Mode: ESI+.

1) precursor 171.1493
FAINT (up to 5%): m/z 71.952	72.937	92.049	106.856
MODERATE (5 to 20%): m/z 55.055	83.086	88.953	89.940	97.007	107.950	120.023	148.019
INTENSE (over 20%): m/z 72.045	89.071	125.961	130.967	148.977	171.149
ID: Best ion formula, uncertain: C9H19N2O+. Much of the strong signal is not assigned to this ion. Retention 3.8 min.

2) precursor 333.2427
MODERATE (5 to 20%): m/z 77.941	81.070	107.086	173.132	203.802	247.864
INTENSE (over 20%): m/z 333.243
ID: Ion C21H33O3+, likely [M+H]+ of C21H32O3; structure open. Estimated probability 0.70. Retention 3.8 min.
Possible structures for C21H32O3 [M+H]+ (probability): 5beta-dihydrodeoxycorticosterone, CC12CCC(=O)CC1CCC1C2CCC2(C)C(C(=O)CO)CCC12: 46% | CC(=O)OC1CCC2C3CCC4CCCC(=O)C4(C)C3CCC12C: 10% | C=CC(C)=CCC1(C(=O)OC)C(C)CCC2(C)C1CCC1OC12C: 4% | something else: 40%
Peak formulas, by exact mass: 81.070 = C6H9+ | 107.086 = C8H11+ | 173.132 = C13H17+ | 333.243 = precursor

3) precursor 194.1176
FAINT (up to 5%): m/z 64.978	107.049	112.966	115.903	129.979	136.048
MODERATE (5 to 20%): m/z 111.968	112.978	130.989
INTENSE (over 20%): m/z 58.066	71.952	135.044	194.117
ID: Ion C11H16NO2+, likely [M]+ of C11H16NO2; structure open. Estimated probability 0.81. Retention 3.9 min.
Possible structures for C11H16NO2 [M]+ (probability): (4-carboxyphenyl)methyl-trimethylazanium, C[N+](C)(C)Cc1ccc(C(=O)O)cc1: 48% | (3-carboxyphenyl)methyl-trimethylazanium, C[N+](C)(C)Cc1cccc(C(=O)O)c1: 3% | something else: 49%
Peak formulas, by exact mass: 58.066 = C3H8N+ | 135.044 = C8H7O2+ (C3H9N lost) | 194.117 = precursor

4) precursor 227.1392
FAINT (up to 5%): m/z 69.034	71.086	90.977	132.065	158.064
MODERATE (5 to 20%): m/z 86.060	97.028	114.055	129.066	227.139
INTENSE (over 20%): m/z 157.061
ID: Likely pentobarbital, CCCC(C)C1(CC)C(=O)NC(=O)NC1=O (C11H18N2O3, [M+H]+). Likely class: Azolidines. Estimated probability 0.74. Retention 4.1 min.
Possible structures for C11H18N2O3 [M+H]+ (probability): pentobarbital, CCCC(C)C1(CC)C(=O)NC(=O)NC1=O: 74% | something else: 26%
Peak formulas, by exact mass: 69.034 = C4H5O+ | 86.060 = C4H8NO+ | 97.028 = C5H5O2+ | 114.055 = C5H8NO2+ | 129.066 = C5H9N2O2+ (C6H10O lost) | 157.061 = C6H9N2O3+ (C5H10 lost) | 227.139 = precursor

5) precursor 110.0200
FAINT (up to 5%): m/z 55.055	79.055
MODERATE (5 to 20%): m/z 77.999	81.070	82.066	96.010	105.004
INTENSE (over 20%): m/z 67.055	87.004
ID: Probably not a sample metabolite as such: magnesium adduct ion, MgC2H4N3O+. A better scan would help confirm this. Estimated probability 0.90. Retention 4.1 min.

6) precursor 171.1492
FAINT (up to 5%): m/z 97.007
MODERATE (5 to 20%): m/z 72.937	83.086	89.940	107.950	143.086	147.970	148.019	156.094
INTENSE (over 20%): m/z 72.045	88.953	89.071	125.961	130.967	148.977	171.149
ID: Best ion formula, uncertain: C9H19N2O+. Retention 4.1 min.

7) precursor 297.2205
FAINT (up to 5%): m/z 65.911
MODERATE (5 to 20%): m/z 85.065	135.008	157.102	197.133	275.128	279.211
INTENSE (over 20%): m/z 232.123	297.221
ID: Ion formula C21H29O+; adduct and structure open. A better scan would help confirm this. Retention 4.2 min.

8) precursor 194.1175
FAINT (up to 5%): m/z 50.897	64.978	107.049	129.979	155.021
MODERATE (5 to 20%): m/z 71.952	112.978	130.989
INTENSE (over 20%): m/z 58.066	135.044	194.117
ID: Ion C11H16NO2+, likely [M]+ of C11H16NO2; structure open. Estimated probability 0.81. Retention 4.3 min.
Possible structures for C11H16NO2 [M]+ (probability): (4-carboxyphenyl)methyl-trimethylazanium, C[N+](C)(C)Cc1ccc(C(=O)O)cc1: 48% | (3-carboxyphenyl)methyl-trimethylazanium, C[N+](C)(C)Cc1cccc(C(=O)O)c1: 3% | something else: 49%
Peak formulas, by exact mass: 58.066 = C3H8N+ | 107.049 = C7H7O+ (C4H9NO lost) | 135.044 = C8H7O2+ (C3H9N lost) | 194.117 = precursor

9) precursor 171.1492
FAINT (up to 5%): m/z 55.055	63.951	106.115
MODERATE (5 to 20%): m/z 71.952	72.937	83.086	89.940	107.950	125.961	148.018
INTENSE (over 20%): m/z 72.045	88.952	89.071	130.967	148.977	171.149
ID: Best ion formula, uncertain: C9H19N2O+. Retention 4.4 min.

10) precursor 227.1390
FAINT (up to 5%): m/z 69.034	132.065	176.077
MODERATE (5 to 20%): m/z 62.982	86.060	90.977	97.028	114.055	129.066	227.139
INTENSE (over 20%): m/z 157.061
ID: Likely pentobarbital, CCCC(C)C1(CC)C(=O)NC(=O)NC1=O (C11H18N2O3, [M+H]+). Estimated probability 0.74. Retention 4.5 min.
Possible structures for C11H18N2O3 [M+H]+ (probability): pentobarbital, CCCC(C)C1(CC)C(=O)NC(=O)NC1=O: 74% | something else: 26%
Peak formulas, by exact mass: 86.060 = C4H8NO+ | 97.028 = C5H5O2+ | 114.055 = C5H8NO2+ | 129.066 = C5H9N2O2+ (C6H10O lost) | 157.061 = C6H9N2O3+ (C5H10 lost) | 227.139 = precursor

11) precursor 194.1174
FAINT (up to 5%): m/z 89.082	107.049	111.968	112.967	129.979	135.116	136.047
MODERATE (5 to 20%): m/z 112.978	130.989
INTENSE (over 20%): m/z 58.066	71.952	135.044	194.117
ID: Ion C11H16NO2+, likely [M]+ of C11H16NO2; structure open. Estimated probability 0.81. Retention 4.5 min.
Possible structures for C11H16NO2 [M]+ (probability): (4-carboxyphenyl)methyl-trimethylazanium, C[N+](C)(C)Cc1ccc(C(=O)O)cc1: 48% | (3-carboxyphenyl)methyl-trimethylazanium, C[N+](C)(C)Cc1cccc(C(=O)O)c1: 3% | something else: 49%
Peak formulas, by exact mass: 58.066 = C3H8N+ | 135.044 = C8H7O2+ (C3H9N lost) | 194.117 = precursor

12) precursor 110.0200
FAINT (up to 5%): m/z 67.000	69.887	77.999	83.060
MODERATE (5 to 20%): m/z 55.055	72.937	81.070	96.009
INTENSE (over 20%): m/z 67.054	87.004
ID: No confident formula. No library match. Retention 4.7 min.

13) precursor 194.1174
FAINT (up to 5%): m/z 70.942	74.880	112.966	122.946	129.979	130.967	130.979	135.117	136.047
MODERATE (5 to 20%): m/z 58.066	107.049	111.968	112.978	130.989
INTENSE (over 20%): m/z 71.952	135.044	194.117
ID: Ion C11H16NO2+, likely [M]+ of C11H16NO2; structure open. Estimated probability 0.81. Retention 4.8 min.
Possible structures for C11H16NO2 [M]+ (probability): (4-carboxyphenyl)methyl-trimethylazanium, C[N+](C)(C)Cc1ccc(C(=O)O)cc1: 48% | (3-carboxyphenyl)methyl-trimethylazanium, C[N+](C)(C)Cc1cccc(C(=O)O)c1: 3% | something else: 49%
Peak formulas, by exact mass: 58.066 = C3H8N+ | 107.049 = C7H7O+ (C4H9NO lost) | 135.044 = C8H7O2+ (C3H9N lost) | 194.117 = precursor

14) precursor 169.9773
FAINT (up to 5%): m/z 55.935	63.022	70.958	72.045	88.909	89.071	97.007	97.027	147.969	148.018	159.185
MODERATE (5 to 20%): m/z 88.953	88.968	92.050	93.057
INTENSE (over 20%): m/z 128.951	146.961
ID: Likely inorganic or metal-containing ion. Estimated probability 0.80. Retention 4.9 min.

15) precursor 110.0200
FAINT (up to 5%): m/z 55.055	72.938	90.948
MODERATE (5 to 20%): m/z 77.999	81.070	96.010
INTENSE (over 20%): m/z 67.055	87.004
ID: Probably not a sample metabolite as such: magnesium adduct ion, MgC2H4N3O+. A better scan would help confirm this. Estimated probability 0.90. Retention 4.9 min.

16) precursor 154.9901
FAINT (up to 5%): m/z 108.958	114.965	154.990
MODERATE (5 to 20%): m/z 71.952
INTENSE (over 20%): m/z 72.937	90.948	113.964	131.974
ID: Likely inorganic or metal-containing ion. Estimated probability 0.80. Retention 4.9 min.

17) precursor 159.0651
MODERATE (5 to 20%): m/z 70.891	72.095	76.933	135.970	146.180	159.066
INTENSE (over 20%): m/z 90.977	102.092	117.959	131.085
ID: Likely inorganic or metal-containing ion. A better scan would help confirm this. Estimated probability 0.78. Retention 4.9 min.

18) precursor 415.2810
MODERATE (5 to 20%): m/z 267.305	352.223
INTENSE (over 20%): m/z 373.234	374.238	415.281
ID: Ion formula C24H40NaO4+; adduct and structure open. Retention 5.1 min.

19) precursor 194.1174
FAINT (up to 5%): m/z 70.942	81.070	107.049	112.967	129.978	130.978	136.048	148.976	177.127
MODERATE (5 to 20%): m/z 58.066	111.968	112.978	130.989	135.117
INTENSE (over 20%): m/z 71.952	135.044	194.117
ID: Ion C11H16NO2+, likely [M]+ of C11H16NO2; structure open. Estimated probability 0.81. Retention 5.2 min.
Possible structures for C11H16NO2 [M]+ (probability): (4-carboxyphenyl)methyl-trimethylazanium, C[N+](C)(C)Cc1ccc(C(=O)O)cc1: 48% | (3-carboxyphenyl)methyl-trimethylazanium, C[N+](C)(C)Cc1cccc(C(=O)O)c1: 3% | something else: 49%
Peak formulas, by exact mass: 58.066 = C3H8N+ | 135.044 = C8H7O2+ (C3H9N lost) | 135.117 = C10H15+ (CHNO2 lost) | 194.117 = precursor

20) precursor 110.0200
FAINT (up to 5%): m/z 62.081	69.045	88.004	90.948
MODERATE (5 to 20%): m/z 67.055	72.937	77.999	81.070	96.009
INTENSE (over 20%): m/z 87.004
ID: Probably not a sample metabolite as such: magnesium adduct ion, MgC2H4N3O+. A better scan would help confirm this. Estimated probability 0.90. Retention 5.3 min.

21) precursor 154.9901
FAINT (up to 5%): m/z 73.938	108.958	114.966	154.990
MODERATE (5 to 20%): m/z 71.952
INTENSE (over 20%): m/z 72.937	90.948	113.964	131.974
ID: Likely inorganic or metal-containing ion. Estimated probability 0.80. Retention 5.3 min.

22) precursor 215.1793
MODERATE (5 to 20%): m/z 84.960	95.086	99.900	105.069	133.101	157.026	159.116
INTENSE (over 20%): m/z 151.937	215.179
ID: Ion formula C16H23+; adduct and structure open. A better scan would help confirm this. Retention 5.4 min.

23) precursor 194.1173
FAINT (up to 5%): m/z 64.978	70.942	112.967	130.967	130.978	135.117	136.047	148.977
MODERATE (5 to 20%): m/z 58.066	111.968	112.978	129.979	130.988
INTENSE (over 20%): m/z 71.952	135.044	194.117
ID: Ion C11H16NO2+, likely [M]+ of C11H16NO2; structure open. Estimated probability 0.81. Retention 5.4 min.
Possible structures for C11H16NO2 [M]+ (probability): (4-carboxyphenyl)methyl-trimethylazanium, C[N+](C)(C)Cc1ccc(C(=O)O)cc1: 48% | (3-carboxyphenyl)methyl-trimethylazanium, C[N+](C)(C)Cc1cccc(C(=O)O)c1: 3% | something else: 49%
Peak formulas, by exact mass: 58.066 = C3H8N+ | 135.044 = C8H7O2+ (C3H9N lost) | 194.117 = precursor

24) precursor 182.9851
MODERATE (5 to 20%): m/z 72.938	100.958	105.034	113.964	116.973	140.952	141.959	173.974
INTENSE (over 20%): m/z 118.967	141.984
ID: Likely inorganic or metal-containing ion. Estimated probability 0.80. Retention 5.5 min.

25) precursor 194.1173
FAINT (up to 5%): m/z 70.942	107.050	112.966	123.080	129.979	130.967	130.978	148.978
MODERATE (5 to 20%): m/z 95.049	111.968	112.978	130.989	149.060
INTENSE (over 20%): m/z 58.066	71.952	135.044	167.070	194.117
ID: Ion C11H16NO2+, likely [M]+ of C11H16NO2; structure open. Estimated probability 0.79. Retention 5.6 min.
Possible structures for C11H16NO2 [M]+ (probability): (4-carboxyphenyl)methyl-trimethylazanium, C[N+](C)(C)Cc1ccc(C(=O)O)cc1: 48% | (3-carboxyphenyl)methyl-trimethylazanium, C[N+](C)(C)Cc1cccc(C(=O)O)c1: 3% | something else: 49%
Peak formulas, by exact mass: 58.066 = C3H8N+ | 95.049 = C6H7O+ (C5H9NO lost) | 107.050 = C7H7O+ (C4H9NO lost) | 135.044 = C8H7O2+ (C3H9N lost) | 149.060 = C9H9O2+ (C2H7N lost) | 194.117 = precursor

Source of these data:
Organism: Rattus
Mass spectrometer: Q Exactive
Preparation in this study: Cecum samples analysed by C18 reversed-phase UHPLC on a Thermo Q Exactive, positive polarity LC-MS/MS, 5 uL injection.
Material: cecum
Method: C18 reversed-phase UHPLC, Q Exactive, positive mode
Title: SEED - Rat Cecum
